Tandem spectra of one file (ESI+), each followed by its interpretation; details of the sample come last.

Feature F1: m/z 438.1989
high (above 30% of base peak)	86.0965 [C5H12N+], 110.0712 [C5H8N3+], 166.0611 [C7H8N3O2+]
mid (5-30%)	70.0654 [C4H8N+], 72.0810 [C4H10N+], 84.0809 [C5H10N+], 116.0705 [C5H10NO2+], 120.0807 [C8H10N+], 129.1019 [C6H13N2O+], 136.0758 [C8H10NO+], 138.0661 [C6H8N3O+], 173.1284 [C8H17N2O2+], 210.0507 [C8H8N3O4+], 251.1499, 261.1347 [C13H17N4O2+ (C6H11NO5 lost)], 279.1444, 323.1342 [C14H19N4O5+ (C5H9NO2 lost)], 376.1984 [C18H26N5O4+ (CH2O3 lost)]
low (below 5%)	84.0445, 87.1000, 167.0644, 223.1561
Likely formula C19H27N5O7 ([M+H]+, ion C19H28N5O7+). Likely class: Carboxylic acids and derivatives. Confidence 0.84. Retention 2.3 min.

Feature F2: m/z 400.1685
high (above 30% of base peak)	269.0737 [C15H13N2OS+ (C6H13NO2 lost)], 400.1687 [precursor]
mid (5-30%)	158.1174 [C8H16NO2+], 226.0320 [C13H8NOS+ (C8H18N2O2 lost)], 236.0941, 237.1018 [C15H13N2O+ (C6H13NO2S lost)], 270.0768, 295.0889 [C17H15N2OS+ (C4H11NO2 lost)]
low (below 5%)	70.0654, 96.0806, 208.0992, 296.0921
Tentatively 7-Hydroxy Quetiapine, OCCOCCN1CCN(C2=Nc3ccc(O)cc3Sc3ccccc32)CC1 (C21H25N3O3S, [M+H]+). Likely class: Benzothiazepines. Confidence 0.68. Retention 2.3 min.
Chance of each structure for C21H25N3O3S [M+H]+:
7-Hydroxy Quetiapine, OCCOCCN1CCN(C2=Nc3ccc(O)cc3Sc3ccccc32)CC1 68%
Quetiapine Sulfoxide, [O-][S+]1c2ccccc2N=C(N2CCN(CCOCCO)CC2)c2ccccc21 6%
OCCOCCN1CCN(C2=Nc3cc(O)ccc3Sc3ccccc32)CC1 4%
other 22%

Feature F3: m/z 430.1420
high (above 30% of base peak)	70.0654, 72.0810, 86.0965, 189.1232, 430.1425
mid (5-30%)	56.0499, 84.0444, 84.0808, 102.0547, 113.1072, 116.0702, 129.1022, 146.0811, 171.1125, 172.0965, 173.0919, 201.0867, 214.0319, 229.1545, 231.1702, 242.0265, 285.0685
Tentative formulas, best first: C21H24N3O5S+, score 0.65. The first would be C21H23N3O5S as [M+H]+. If C21H24N3O5S+: main product ions: 285.0685 C15H13N2O2S+, 242.0265 C13H8NO2S+, 214.0319 C12H8NOS+, 201.0867 C8H13N2O4+, 189.1232 C8H17N2O3+, 173.0919 C7H13N2O3+, 172.0965 C8H14NO3+, 171.1125 C8H15N2O2+, 146.0811 C6H12NO3+, 129.1022 C6H13N2O+, 116.0702 C5H10NO2+, 113.1072 C6H13N2+, 102.0547 C4H8NO2+, 86.0965 C5H12N+, 84.0808 C5H10N+, 84.0444 C4H6NO+, 72.0810 C4H10N+, 70.0654 C4H8N+, 56.0499 C3H6N+. Retention 2.3 min.

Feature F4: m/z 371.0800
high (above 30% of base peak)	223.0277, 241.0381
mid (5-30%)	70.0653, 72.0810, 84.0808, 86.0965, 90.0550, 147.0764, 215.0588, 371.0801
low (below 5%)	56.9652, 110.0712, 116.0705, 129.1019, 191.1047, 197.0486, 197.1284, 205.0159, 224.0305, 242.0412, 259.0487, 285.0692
Likely metal adduct ion. Confidence 0.79. Retention 2.3 min.

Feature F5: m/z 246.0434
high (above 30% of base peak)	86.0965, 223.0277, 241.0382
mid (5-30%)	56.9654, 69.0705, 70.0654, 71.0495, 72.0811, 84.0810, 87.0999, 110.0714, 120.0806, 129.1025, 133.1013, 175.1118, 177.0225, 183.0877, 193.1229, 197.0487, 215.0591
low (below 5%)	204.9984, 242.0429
By mass alone: 120.0806 C8H10N+, 84.0810 C5H10N+, 72.0811 C4H10N+, 71.0495 C4H7O+, 70.0654 C4H8N+, 69.0705 C5H9+. Retention 2.4 min.

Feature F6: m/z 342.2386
high (above 30% of base peak)	86.0964 [C5H12N+], 116.0706 [C5H10NO2+], 199.1803 [C11H23N2O+ (C6H9NO3 lost)]
mid (5-30%)	70.0654 [C4H8N+], 72.0810 [C4H10N+], 84.0809 [C5H10N+], 110.0709 [C5H8N3+], 120.0807 [C8H10N+], 129.1022 [C6H13N2O+], 227.1756 [C12H23N2O2+ (C5H9NO2 lost)]
low (below 5%)	69.0701, 84.0445 [C4H6NO+], 87.0998, 107.0488 [C7H7O+], 123.0436, 130.0861, 132.1017, 136.0755, 147.1121, 213.1384, 229.0616, 229.1552
[M+H]+ of C17H31N3O4; a weak lead is Ile-Ile-Pro, CCC(C)C(N)C(=O)NC(C(=O)N1CCCC1C(=O)O)C(C)CC or something close to it. Likely class: Carboxylic acids and derivatives. Confidence 0.52. Retention 2.4 min.
Chance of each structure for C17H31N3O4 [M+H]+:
Ile-Ile-Pro, CCC(C)C(N)C(=O)NC(C(=O)N1CCCC1C(=O)O)C(C)CC 25%
Ile-Leu-Pro, CCC(C)C(N)C(=O)NC(CC(C)C)C(=O)N1CCCC1C(=O)O 8%
Leu-Ile-Pro, CCC(C)C(NC(=O)C(N)CC(C)C)C(=O)N1CCCC1C(=O)O 5%
Leu-Leu-Pro, CC(C)CC(N)C(=O)NC(CC(C)C)C(=O)N1CCCC1C(=O)O 5%
other 57%

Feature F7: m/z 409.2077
high (above 30% of base peak)	136.0757 [C8H10NO+], 250.1184 [C12H16N3O3+ (C7H13NO3 lost)]
mid (5-30%)	70.0654 [C4H8N+], 72.0810 [C4H10N+], 84.0809 [C5H10N+], 85.0397 [C3H5N2O+], 86.0965 [C5H12N+], 87.0552 [C3H7N2O+], 107.0489 [C7H7O+], 120.0807 [C8H10N+], 132.1019 [C6H14NO2+], 146.0599 [C9H8NO+], 188.0704 [C11H10NO2+], 191.0814 [C10H11N2O2+], 205.0972 [C11H13N2O2+], 233.0919 [C12H13N2O3+ (C7H16N2O3 lost)], 251.1248 [C9H19N2O6+ (C10H10N2 lost)], 278.1129 [C13H16N3O4+ (C6H13NO2 lost)], 295.1647 [C15H23N2O4+ (C4H6N2O2 lost)]
low (below 5%)	88.0393 [C3H6NO2+], 137.0792, 216.0659 [C12H10NO3+ (C7H19N3O3 lost)]
Likely formula C19H28N4O6 ([M+H]+, ion C19H29N4O6+). Likely class: Polypeptides. Confidence 0.99. Retention 2.4 min.
Chance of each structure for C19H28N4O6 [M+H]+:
Asn-Tyr-Ile, CCC(C)C(NC(=O)C(Cc1ccc(O)cc1)NC(=O)C(N)CC(N)=O)C(=O)O 10%
Asn-Tyr-Leu, CC(C)CC(NC(=O)C(Cc1ccc(O)cc1)NC(=O)C(N)CC(N)=O)C(=O)O 7%
other 83%

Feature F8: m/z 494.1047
high (above 30% of base peak)	269.0738 [C15H13N2OS+]
mid (5-30%)	172.0967 [C8H14NO3+], 270.0770, 295.0890 [C17H15N2OS+ (C4H9NO6S lost)], 349.0310 [C15H13N2O4S2+ (C6H11NO3 lost)], 414.1479 [C21H24N3O4S+ (SO3 lost)], 494.1046 [precursor]
low (below 5%)	70.0653, 103.0389, 146.0814, 226.0320, 236.0942, 237.1020, 296.0918, 415.1509
Likely formula C21H23N3O7S2 ([M+H]+, ion C21H24N3O7S2+). Confidence 0.81. Retention 2.4 min.

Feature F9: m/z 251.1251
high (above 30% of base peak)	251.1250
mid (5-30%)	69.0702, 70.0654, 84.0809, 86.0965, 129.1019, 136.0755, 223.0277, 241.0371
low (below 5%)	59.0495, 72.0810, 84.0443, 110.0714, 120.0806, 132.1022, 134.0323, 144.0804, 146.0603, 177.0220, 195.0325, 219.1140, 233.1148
By mass alone: 144.0804 C10H10N+, 132.1022 C6H14NO2+, 120.0806 C8H10N+, 86.0965 C5H12N+, 84.0809 C5H10N+, 84.0443 C4H6NO+, 72.0810 C4H10N+, 70.0654 C4H8N+, 69.0702 C5H9+, 59.0495 C3H7O+. Commonly read as 86.0965 (leucine or isoleucine immonium), 84.0809 (lysine or pipecolate immonium), 84.0443 (glutamate or glutamine fragment), though other structures fit. Retention 2.4 min.

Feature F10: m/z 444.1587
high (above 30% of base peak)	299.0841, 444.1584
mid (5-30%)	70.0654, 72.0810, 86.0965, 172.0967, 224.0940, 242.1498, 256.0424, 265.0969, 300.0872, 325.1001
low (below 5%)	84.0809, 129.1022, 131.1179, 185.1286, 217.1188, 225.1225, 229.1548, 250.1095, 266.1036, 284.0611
Tentative formulas, best first: C22H26N3O5S+, score 0.73. The first would be C22H25N3O5S as [M+H]+. If C22H26N3O5S+: main product ions: 325.1001 C18H17N2O2S+, 299.0841 C16H15N2O2S+, 265.0969 C16H13N2O2+, 256.0424 C14H10NO2S+, 242.1498 C11H20N3O3+, 172.0967 C8H14NO3+, 86.0965 C5H12N+, 72.0810 C4H10N+, 70.0654 C4H8N+. Retention 2.4 min.

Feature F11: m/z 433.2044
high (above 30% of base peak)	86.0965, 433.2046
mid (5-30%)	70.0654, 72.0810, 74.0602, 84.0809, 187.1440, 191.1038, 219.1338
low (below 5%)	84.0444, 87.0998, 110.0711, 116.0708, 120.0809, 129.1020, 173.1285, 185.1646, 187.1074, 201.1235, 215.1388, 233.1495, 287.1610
By mass alone: 173.1285 C8H17N2O2+, 120.0809 C8H10N+, 116.0708 C5H10NO2+, 110.0711 C5H8N3+, 86.0965 C5H12N+, 84.0809 C5H10N+, 84.0444 C4H6NO+, 74.0602 C3H8NO+, 72.0810 C4H10N+, 70.0654 C4H8N+. Commonly read as 86.0965 (leucine or isoleucine immonium), 84.0809 (lysine or pipecolate immonium), 70.0654 (proline immonium), though other structures fit. Retention 2.4 min.

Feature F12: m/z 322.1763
high (above 30% of base peak)	72.0810 [C4H10N+], 120.0808 [C8H10N+], 129.1022 [C6H13N2O+ (C10H11NO3 lost)], 166.0863 [C9H12NO2+ (C7H12N2O2 lost)]
mid (5-30%)	70.0654 [C4H8N+], 84.0809 [C5H10N+], 86.0965 [C5H12N+], 157.0972 [C7H13N2O2+ (C9H11NO2 lost)]
low (below 5%)	55.0547, 110.0712, 116.0705, 121.0842, 130.0863, 130.1058, 132.1022, 136.0760, 149.0595, 167.0900
[M+H]+ of C16H23N3O4; a weak lead is Val-Gly-Phe, CC(C)C(N)C(=O)NCC(=O)NC(Cc1ccccc1)C(=O)O or something close to it. Likely class: Polypeptides. Confidence 0.68. Retention 2.5 min.
Chance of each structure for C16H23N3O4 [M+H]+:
Val-Gly-Phe, CC(C)C(N)C(=O)NCC(=O)NC(Cc1ccccc1)C(=O)O 68%
other 32%

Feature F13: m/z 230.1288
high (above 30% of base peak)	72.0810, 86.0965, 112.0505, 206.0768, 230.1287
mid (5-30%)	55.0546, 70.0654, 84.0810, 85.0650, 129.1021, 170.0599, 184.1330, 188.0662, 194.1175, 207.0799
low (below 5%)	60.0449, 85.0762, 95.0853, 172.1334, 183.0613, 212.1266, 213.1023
By mass alone: 112.0505 C4H6N3O+, 86.0965 C5H12N+, 84.0810 C5H10N+, 72.0810 C4H10N+, 70.0654 C4H8N+, 55.0546 C4H7+. Commonly read as 86.0965 (leucine or isoleucine immonium), 84.0810 (lysine or pipecolate immonium), 70.0654 (proline immonium), though other structures fit. Retention 2.5 min.

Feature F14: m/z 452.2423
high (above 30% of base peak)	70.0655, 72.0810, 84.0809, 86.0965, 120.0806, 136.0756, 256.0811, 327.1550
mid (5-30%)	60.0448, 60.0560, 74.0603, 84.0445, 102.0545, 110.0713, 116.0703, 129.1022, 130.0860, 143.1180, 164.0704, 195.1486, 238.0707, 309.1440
By mass alone: 143.1180 C7H15N2O+, 136.0756 C8H10NO+, 129.1022 C6H13N2O+, 120.0806 C8H10N+, 116.0703 C5H10NO2+, 110.0713 C5H8N3+, 102.0545 C4H8NO2+, 86.0965 C5H12N+, 84.0809 C5H10N+, 84.0445 C4H6NO+, 74.0603 C3H8NO+, 72.0810 C4H10N+, 70.0655 C4H8N+, 60.0448 C2H6NO+. Commonly read as 136.0756 (tyrosine immonium), 120.0806 (phenylalanine immonium), 110.0713 (histidine immonium), though other structures fit. Retention 2.5 min.

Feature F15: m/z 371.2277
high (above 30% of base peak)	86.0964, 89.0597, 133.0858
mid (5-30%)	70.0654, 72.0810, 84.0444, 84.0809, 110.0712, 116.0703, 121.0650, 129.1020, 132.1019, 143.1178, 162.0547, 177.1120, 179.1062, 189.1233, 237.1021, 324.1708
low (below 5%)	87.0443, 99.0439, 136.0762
By mass alone: 143.1178 C7H15N2O+, 133.0858 C6H13O3+, 132.1019 C6H14NO2+, 121.0650 C8H9O+, 116.0703 C5H10NO2+, 110.0712 C5H8N3+, 89.0597 C4H9O2+, 86.0964 C5H12N+, 84.0809 C5H10N+, 84.0444 C4H6NO+, 72.0810 C4H10N+, 70.0654 C4H8N+. Commonly read as 133.0858 (polyethylene glycol unit), 89.0597 (polyethylene glycol unit), 86.0964 (leucine or isoleucine immonium), though other structures fit. Tentative formulas, best first: C17H31N4O5+, score 0.17. Retention 2.5 min.

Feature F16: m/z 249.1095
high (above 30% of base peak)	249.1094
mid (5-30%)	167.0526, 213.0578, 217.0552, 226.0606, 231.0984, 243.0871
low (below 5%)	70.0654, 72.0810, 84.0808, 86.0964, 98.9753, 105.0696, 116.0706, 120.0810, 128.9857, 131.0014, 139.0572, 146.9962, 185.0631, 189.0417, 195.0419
Neutral losses: H2O to 231.0984. By mass alone: 120.0810 C8H10N+, 116.0706 C5H10NO2+, 105.0696 C8H9+, 86.0964 C5H12N+, 84.0808 C5H10N+, 72.0810 C4H10N+, 70.0654 C4H8N+. Commonly read as 86.0964 (leucine or isoleucine immonium), 84.0808 (lysine or pipecolate immonium), 70.0654 (proline immonium), though other structures fit. Retention 2.5 min.

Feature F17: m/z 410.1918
high (above 30% of base peak)	70.0654 [C4H8N+], 72.0810 [C4H10N+], 86.0965 [C5H12N+], 136.0757 [C8H10NO+], 251.1025 [C12H15N2O4+ (C7H13NO3 lost)]
mid (5-30%)	84.0445 [C4H6NO+], 84.0809 [C5H10N+], 85.0398 [C3H5N2O+], 110.0713 [C5H8N3+], 116.0710 [C5H10NO2+], 120.0807 [C8H10N+], 129.1021 [C6H13N2O+], 132.1016 [C6H14NO2+], 137.0791, 146.0601 [C9H8NO+], 188.0710 [C11H10NO2+], 191.0816 [C10H11N2O2+], 206.0812 [C11H12NO3+], 233.0923 [C12H13N2O3+ (C7H15NO4 lost)], 234.1234 [C12H16N3O2+ (C7H12O5 lost)], 252.1052, 279.0959
[M+H]+ of C19H27N3O7; a weak lead is Asp-Tyr-Ile, CCC(C)C(NC(=O)C(Cc1ccc(O)cc1)NC(=O)C(N)CC(=O)O)C(=O)O or something close to it. Confidence 0.51. Retention 2.5 min.

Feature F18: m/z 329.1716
high (above 30% of base peak)	72.0810 [C4H10N+], 233.1145 [C10H13N6O+ (C6H8O lost)], 329.1718 [precursor]
mid (5-30%)	79.0544 [C6H7+], 86.0965 [C5H12N+], 171.1491, 191.1039 [C8H11N6+ (C8H10O2 lost)], 199.1440, 215.1040 [C10H11N6+ (C6H10O2 lost)], 234.1175
low (below 5%)	70.0654, 132.1019, 174.0773, 185.1648, 192.0877, 192.1062, 213.1596, 231.1704
Likely formula C16H20N6O2 ([M+H]+, ion C16H21N6O2+). Confidence 0.77. Retention 2.5 min.
Chance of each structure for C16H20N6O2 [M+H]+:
CC(=O)Nc1nc(NC2CC2)c2ncn(C3C=CC(CO)C3)c2n1 (in silico) 12%
CC(=O)Nc1nc(N2CCC2)c2ncn(C3C=CC(CO)C3)c2n1 (in silico) 4%
other 84%

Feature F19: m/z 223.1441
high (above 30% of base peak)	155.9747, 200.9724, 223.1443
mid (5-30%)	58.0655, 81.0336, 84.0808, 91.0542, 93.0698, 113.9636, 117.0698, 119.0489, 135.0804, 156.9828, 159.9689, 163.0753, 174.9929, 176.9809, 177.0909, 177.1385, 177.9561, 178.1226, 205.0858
Tentative composition C12H19N2O2+. This spectrum alone may not be enough to confirm it. Retention 2.5 min.

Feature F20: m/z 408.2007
high (above 30% of base peak)	62.0605 [C2H8NO+], 70.0654 [C4H8N+], 72.0810 [C4H10N+], 84.0809 [C5H10N+], 86.0965 [C5H12N+], 120.0808 [C8H10N+], 163.0754 [C10H11O2+]
mid (5-30%)	84.0446 [C4H6NO+], 102.0549 [C4H8NO2+], 110.0712, 116.0705 [C5H10NO2+], 123.0442 [C7H7O2+], 129.1022, 136.0755 [C8H10NO+], 137.0598 [C8H9O2+], 147.0440 [C9H7O2+], 165.0546 [C9H9O3+], 181.0857 [C10H13O3+], 189.0906 [C12H13O2+], 207.1008 [C12H15O3+], 299.1275 [C18H19O4+ (C3H11NO3 lost)], 317.1378 [C18H21O5+ (C3H9NO2 lost)]
Likely formula C21H29NO7 ([M+H]+, ion C21H30NO7+). Confidence 0.85. Retention 2.5 min.

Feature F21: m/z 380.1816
high (above 30% of base peak)	187.1076 [C8H15N2O3+ (C10H11NO3 lost)]
mid (5-30%)	70.0654 [C4H8N+], 72.0810 [C4H10N+], 84.0809 [C5H10N+], 86.0965 [C5H12N+], 120.0807 [C8H10N+], 127.0865 [C6H11N2O+], 129.1021 [C6H13N2O+], 142.0863 [C7H12NO2+], 166.0862 [C9H12NO2+], 169.0971 [C8H13N2O2+], 215.1028 [C9H15N2O4+ (C9H11NO2 lost)]
low (below 5%)	84.0443, 88.0393, 110.0713, 116.0704, 121.0839, 136.0759, 170.0811, 188.1113, 223.1079, 348.2188
[M+H]+ of C18H25N3O6; a weak lead is Asp-Val-Phe, CC(C)C(NC(=O)C(N)CC(=O)O)C(=O)NC(Cc1ccccc1)C(=O)O or something close to it. Likely class: Polypeptides. Confidence 0.68. Retention 2.5 min.
Chance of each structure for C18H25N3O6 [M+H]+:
Asp-Val-Phe, CC(C)C(NC(=O)C(N)CC(=O)O)C(=O)NC(Cc1ccccc1)C(=O)O 68%
other 32%

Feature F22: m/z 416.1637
high (above 30% of base peak)	237.1022 [C15H13N2O+ (C6H13NO3S lost)], 416.1637 [precursor]
mid (5-30%)	86.0964 [C5H12N+], 158.1175 [C8H16NO2+], 238.1053, 263.1174 [C17H15N2O+ (C4H11NO3S lost)], 285.0686 [C15H13N2O2S+ (C6H13NO2 lost)], 368.1968 [C21H26N3O3+ (OS lost)]
low (below 5%)	70.0654, 72.0810 [C4H10N+], 84.0445, 84.0808, 103.0390, 129.1021, 132.1017, 171.1493, 199.1446, 311.0833, 369.2000
Tentatively O=S1c2cc(O)ccc2N=C(N2CCN(CCOCCO)CC2)c2ccccc21 (C21H25N3O4S, [M+H]+). Likely class: Benzothiazepines. Confidence 0.54. Retention 2.6 min.
Chance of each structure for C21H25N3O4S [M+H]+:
O=S1c2cc(O)ccc2N=C(N2CCN(CCOCCO)CC2)c2ccccc21 54%
O=S1c2ccccc2N=C(N2CCN(CCOCCO)CC2)c2cc(O)ccc21 (in silico) 3%
other 43%

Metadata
Sample origin: Homo sapiens
MS platform: Q Exactive
Preparation in this study: Fecal samples (200 mg in 1 ml) extracted and analysed by C18 reversed-phase UHPLC on a Thermo Q Exactive in positive mode.
This injection: treatment: stored in buffer; material: stool; method: C18 RP UHPLC positive, Q Exactive
Data set: Neurogerm Core buffer-stored samples.
Tags: GNPS, Metabolomics, Stool, Feces, Buffered, Optimization
Accession: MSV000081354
